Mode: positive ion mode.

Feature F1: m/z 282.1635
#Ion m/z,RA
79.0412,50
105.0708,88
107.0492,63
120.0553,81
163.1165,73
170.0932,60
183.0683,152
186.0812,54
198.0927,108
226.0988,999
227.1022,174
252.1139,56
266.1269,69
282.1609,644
Ion formula probably C17H20N3O+. This scan alone may not settle the call. Confidence 0.57. RT 401 s.

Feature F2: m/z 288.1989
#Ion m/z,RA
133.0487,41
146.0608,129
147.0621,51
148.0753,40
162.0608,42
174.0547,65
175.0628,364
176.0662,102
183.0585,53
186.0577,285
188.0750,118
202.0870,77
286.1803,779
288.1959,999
Probably not a sample metabolite as such: calcium adduct ion, CaC17H30N+. Confidence 0.56. RT 401 s.

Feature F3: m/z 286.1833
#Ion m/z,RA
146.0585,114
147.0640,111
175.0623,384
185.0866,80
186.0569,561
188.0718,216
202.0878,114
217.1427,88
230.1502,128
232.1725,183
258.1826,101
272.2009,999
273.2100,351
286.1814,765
Ion formula probably C18H24NO2+. This scan alone may not settle the call. RT 391 s.

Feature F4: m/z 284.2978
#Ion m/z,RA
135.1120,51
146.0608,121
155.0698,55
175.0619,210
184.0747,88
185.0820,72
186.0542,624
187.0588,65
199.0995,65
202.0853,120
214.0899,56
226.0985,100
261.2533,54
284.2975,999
Ion formula probably C18H38NO+. This scan alone may not settle the call. RT 403 s.

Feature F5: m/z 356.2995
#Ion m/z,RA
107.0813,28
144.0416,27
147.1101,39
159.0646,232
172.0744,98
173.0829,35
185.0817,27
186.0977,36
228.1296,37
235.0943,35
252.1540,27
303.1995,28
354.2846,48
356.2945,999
Ion formula probably C24H38NO+. This scan alone may not settle the call. RT 381 s.

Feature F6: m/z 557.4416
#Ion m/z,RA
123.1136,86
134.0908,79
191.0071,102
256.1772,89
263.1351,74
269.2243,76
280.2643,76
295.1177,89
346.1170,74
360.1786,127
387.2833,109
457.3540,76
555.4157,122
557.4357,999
Ion formula probably C30H62NaO7+. Another ion of the same compound would help confirm this. RT 445 s.

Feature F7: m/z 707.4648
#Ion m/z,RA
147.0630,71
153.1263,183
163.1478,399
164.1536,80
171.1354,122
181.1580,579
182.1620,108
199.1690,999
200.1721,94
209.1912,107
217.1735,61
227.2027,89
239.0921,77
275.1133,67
Ion formula probably C36H67O13+. This scan alone may not settle the call. Confidence 0.71. RT 364 s.
Ranked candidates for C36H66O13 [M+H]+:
- CCCCCCCCCC(CC(=O)O)OC(=O)CC(CCCCCCCCC)OC1OC(C)C(O)C(O)C1OC1OC(C)C(O)C(O)C1O: 0.12
- none of these: 0.88

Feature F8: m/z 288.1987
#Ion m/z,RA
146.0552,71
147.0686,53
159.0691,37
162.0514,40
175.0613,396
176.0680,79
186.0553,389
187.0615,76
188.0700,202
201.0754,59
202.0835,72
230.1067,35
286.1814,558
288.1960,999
Probably not a sample metabolite as such: calcium adduct ion, CaC17H30N+. Confidence 0.56. RT 445 s.

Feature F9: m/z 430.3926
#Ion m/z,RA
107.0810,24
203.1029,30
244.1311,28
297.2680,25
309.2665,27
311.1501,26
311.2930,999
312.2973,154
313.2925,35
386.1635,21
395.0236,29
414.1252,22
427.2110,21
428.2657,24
Ion formula probably C25H52NO4+. This scan alone may not settle the call. Confidence 0.72. RT 336 s.

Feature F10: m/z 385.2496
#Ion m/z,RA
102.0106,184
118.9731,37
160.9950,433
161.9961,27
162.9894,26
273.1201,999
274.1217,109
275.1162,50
C19H37N4S2+; most likely C19H36N4S2 as [M+H]+. No structure assigned. Confidence 0.71. RT 441 s.
Ranked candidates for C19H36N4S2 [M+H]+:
- 6-(dioctylamino)-1H-1,3,5-triazine-2,4-dithione, CCCCCCCCN(CCCCCCCC)c1nc(=S)[nH]c(=S)[nH]1: 0.10
- 6-[bis(2-ethylhexyl)amino]-1H-1,3,5-triazine-2,4-dithione, CCCCC(CC)CN(CC(CC)CCCC)c1nc(=S)[nH]c(=S)[nH]1: 0.06
- none of these: 0.84

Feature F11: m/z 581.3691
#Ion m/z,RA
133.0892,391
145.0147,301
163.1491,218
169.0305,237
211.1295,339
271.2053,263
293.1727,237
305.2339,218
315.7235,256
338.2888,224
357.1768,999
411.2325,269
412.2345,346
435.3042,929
Ion formula C30H54NaO9+; adduct and structure open. This scan alone may not settle the call. RT 368 s.

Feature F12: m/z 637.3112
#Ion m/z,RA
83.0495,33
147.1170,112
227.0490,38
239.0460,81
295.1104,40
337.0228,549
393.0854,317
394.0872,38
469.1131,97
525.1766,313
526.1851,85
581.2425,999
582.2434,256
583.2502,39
Ion formula probably C33H51O8P2+. Confidence 0.58. RT 382 s.
Ranked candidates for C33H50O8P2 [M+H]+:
- CC(C)(C)c1ccc(OP2(=O)OCC3(CO2)COP(=O)(Oc2ccc(C(C)(C)C)cc2C(C)(C)C)OC3)c(C(C)(C)C)c1: 0.47
- none of these: 0.53

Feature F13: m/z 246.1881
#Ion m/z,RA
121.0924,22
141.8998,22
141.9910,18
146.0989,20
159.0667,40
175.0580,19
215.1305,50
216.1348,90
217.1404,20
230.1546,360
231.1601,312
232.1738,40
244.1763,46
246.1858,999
Ion formula probably C16H24NO+. This scan alone may not settle the call. Confidence 0.62. RT 339 s.

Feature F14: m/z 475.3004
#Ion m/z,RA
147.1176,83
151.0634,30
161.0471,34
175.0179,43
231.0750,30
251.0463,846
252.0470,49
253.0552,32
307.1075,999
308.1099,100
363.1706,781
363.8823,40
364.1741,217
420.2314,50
C28H44O4P+; most likely C28H43O4P as [M+H]+. No structure assigned. Confidence 0.88. RT 376 s.
Ranked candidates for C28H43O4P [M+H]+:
- bis(2,4-ditert-butylphenyl) hydrogen phosphate, CC(C)(C)c1ccc(OP(=O)(O)Oc2ccc(C(C)(C)C)cc2C(C)(C)C)c(C(C)(C)C)c1: 0.30
- bis(2,6-ditert-butylphenyl) hydrogen phosphate, CC(C)(C)c1cccc(C(C)(C)C)c1OP(=O)(O)Oc1c(C(C)(C)C)cccc1C(C)(C)C: 0.07
- CC(C)(C)CC(C)(C)c1ccc(OP(=O)(O)Oc2ccc(C(C)(C)CC(C)(C)C)cc2)cc1: 0.04
- bis(3,5-ditert-butylphenyl) hydrogen phosphate, CC(C)(C)c1cc(OP(=O)(O)Oc2cc(C(C)(C)C)cc(C(C)(C)C)c2)cc(C(C)(C)C)c1: 0.03
- none of these: 0.56

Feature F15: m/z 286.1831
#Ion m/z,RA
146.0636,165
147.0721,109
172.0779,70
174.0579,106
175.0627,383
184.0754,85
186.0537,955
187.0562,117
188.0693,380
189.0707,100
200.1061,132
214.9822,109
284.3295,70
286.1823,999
C18H24NO2+; most likely C18H23NO2 as [M+H]+. No structure assigned. Likely class: Quinolines and derivatives. This scan alone may not settle the call. Confidence 0.83. RT 432 s.
Ranked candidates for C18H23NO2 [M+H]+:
- 1-hydroxy-2-(non-1-en-1-yl)quinolin-4-one, CCCCCCCC=Cc1cc(=O)c2ccccc2n1O: 0.30
- CCCCCCCC=Cc1[nH]c2ccccc2c(=O)c1O (in silico): 0.06
- none of these: 0.64

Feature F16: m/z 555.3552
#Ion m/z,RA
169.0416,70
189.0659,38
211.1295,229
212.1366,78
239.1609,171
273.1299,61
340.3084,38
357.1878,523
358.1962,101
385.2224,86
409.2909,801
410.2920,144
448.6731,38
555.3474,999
[M+Na]+ of C28H52O9; a weak lead is CCCCCCCCCC(CC(=O)O)OC(=O)CC(CCCCCCC)OC1OC(C)C(O)C(O)C1O or something close to it. Confidence 0.51. RT 359 s.
Ranked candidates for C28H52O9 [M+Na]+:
- CCCCCCCCCC(CC(=O)O)OC(=O)CC(CCCCCCC)OC1OC(C)C(O)C(O)C1O: 0.41
- CCCCCCCCCC(CC(=O)OC(CCCCCCC)CC(=O)O)OC1OC(C)C(O)C(O)C1O: 0.14
- none of these: 0.45

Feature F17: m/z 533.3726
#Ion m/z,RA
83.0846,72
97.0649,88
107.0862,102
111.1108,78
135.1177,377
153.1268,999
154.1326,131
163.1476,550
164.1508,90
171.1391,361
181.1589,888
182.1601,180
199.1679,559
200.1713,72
[M+H]+ of C28H52O9; a weak lead is CCCCCCCCCC(CC(=O)OC(CCCCCCC)CC(=O)O)OC1OC(C)C(O)C(O)C1O or something close to it. Likely class: Fatty Acyls. Confidence 0.52. RT 358 s.
Ranked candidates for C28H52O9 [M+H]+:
- CCCCCCCCCC(CC(=O)OC(CCCCCCC)CC(=O)O)OC1OC(C)C(O)C(O)C1O: 0.26
- CCCCCCCCCC(CC(=O)O)OC(=O)CC(CCCCCCC)OC1OC(C)C(O)C(O)C1O: 0.18
- none of these: 0.56

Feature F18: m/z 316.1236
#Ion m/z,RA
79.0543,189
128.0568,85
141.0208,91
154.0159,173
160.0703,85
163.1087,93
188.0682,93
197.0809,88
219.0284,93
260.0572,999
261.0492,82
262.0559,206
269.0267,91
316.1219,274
Tentatively Bumetrizole, Cc1cc(-n2nc3ccc(Cl)cc3n2)c(O)c(C(C)(C)C)c1 (C17H18ClN3O, [M+H]+). Confidence 0.58. RT 424 s.
Ranked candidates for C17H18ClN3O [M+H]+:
- Bumetrizole, Cc1cc(-n2nc3ccc(Cl)cc3n2)c(O)c(C(C)(C)C)c1: 0.58
- none of these: 0.42

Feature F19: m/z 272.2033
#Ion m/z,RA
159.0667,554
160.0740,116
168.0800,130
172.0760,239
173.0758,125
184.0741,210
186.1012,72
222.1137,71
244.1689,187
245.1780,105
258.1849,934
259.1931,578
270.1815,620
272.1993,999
Ion formula probably C18H26NO+. This scan alone may not settle the call. Confidence 0.63. RT 374 s.

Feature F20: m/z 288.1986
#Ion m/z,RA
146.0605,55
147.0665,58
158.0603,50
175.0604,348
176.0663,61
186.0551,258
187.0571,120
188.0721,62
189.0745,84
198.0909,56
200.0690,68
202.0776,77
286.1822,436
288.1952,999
Ion formula probably C18H26NO2+. This scan alone may not settle the call. RT 355 s.

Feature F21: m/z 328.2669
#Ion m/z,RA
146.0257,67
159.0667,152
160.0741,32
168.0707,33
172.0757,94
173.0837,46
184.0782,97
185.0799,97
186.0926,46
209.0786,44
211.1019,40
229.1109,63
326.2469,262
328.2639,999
Ion formula probably C22H34NO+. This scan alone may not settle the call. RT 347 s.

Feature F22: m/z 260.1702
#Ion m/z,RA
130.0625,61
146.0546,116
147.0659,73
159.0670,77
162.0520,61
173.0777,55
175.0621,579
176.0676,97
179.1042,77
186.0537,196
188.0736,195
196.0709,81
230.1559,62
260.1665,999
Probably not a sample metabolite as such: calcium adduct ion, CaC15H26N+. This scan alone may not settle the call. Confidence 0.69. RT 359 s.

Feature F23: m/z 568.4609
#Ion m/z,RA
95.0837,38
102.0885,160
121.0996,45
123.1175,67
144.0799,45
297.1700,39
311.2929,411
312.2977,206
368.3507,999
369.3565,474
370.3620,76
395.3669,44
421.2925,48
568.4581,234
C33H62NO6+; most likely C33H61NO6 as [M+H]+. No structure assigned. Confidence 0.85. RT 359 s.
Ranked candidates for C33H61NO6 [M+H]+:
- CCCCCCCCCCCCCCCCCC(=O)OCCN1C(C)(C)CC(OC(=O)CCC(=O)O)CC1(C)C (in silico): 0.22
- none of these: 0.78

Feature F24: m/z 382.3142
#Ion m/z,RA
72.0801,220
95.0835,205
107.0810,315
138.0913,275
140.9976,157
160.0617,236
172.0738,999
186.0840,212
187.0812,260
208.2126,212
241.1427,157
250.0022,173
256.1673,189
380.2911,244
Ion formula probably C26H40NO+. This scan alone may not settle the call. RT 387 s.

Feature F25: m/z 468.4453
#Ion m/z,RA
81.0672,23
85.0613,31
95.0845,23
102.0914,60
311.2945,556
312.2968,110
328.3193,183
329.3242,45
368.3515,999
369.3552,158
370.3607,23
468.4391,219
[M+H]+ of C29H57NO3; a weak lead is CCCCCCCCCCCCCCCCCC(=O)OCCN1C(C)(C)CC(O)CC1(C)C or something close to it. Confidence 0.69. RT 353 s.
Ranked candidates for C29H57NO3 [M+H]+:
- CCCCCCCCCCCCCCCCCC(=O)OCCN1C(C)(C)CC(O)CC1(C)C: 0.69
- none of these: 0.31

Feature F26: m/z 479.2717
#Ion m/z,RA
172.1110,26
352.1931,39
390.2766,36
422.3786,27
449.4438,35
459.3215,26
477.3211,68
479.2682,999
Ion formula probably C28H41NaO3P+. Another ion of the same compound would help confirm this. RT 411 s.

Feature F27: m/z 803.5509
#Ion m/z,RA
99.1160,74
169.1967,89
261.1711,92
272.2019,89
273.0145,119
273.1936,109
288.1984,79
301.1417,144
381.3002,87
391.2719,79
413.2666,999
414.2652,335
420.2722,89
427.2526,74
Ion formula probably C48H76NaO8+. This scan alone may not settle the call. Confidence 0.86. RT 434 s.

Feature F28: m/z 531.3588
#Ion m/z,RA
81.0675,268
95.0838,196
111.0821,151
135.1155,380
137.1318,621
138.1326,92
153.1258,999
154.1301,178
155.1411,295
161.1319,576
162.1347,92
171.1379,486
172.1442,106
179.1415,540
C28H51O9+; most likely C28H50O9 as [M+H]+. No structure assigned. Confidence 0.90. RT 346 s.
Ranked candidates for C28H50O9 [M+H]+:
- CCCCCCC=CCC(CC(=O)OC(CCCCCCC)CC(=O)O)OC1OC(C)C(O)C(O)C1O: 0.30
- CCCCCCC=CCC(CC(=O)O)OC(=O)CC(CCCCCCC)OC1OC(C)C(O)C(O)C1O (in silico): 0.05
- none of these: 0.65

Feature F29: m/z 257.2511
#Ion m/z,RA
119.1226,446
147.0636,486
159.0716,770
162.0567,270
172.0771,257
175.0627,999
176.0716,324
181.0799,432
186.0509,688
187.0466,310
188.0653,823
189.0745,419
Ion formula probably C16H33O2+. This scan alone may not settle the call. Some main peaks are unassigned, so the spectrum may be mixed. RT 397 s.

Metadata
Sample origin: Pseudomonas aeruginosa
MS platform: microTOF LC
Preparation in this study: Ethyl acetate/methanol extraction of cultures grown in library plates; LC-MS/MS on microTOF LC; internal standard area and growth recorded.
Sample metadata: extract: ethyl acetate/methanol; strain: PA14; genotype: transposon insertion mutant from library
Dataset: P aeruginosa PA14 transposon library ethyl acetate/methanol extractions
